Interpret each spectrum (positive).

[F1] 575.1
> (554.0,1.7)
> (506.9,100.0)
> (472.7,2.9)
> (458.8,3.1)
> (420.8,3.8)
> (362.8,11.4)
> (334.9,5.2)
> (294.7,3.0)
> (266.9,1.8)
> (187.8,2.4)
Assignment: Likely inorganic or metal-containing ion. (p = 0.65). Eluted at 13.1 min.

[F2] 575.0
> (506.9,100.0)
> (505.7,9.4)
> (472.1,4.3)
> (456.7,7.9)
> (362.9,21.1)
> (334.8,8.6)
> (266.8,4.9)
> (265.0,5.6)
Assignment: Likely inorganic or metal-containing ion. (p = 0.65). Eluted at 14.9 min.

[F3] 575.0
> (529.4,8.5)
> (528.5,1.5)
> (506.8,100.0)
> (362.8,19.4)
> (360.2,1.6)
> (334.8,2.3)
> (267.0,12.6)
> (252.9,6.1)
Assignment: Likely inorganic or metal-containing ion. (p = 0.65). Eluted at 13.4 min.

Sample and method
Sample origin: Microcystis aeruginosa
MS platform: LCQ Classic
Data set: Microcystis aeruginosa
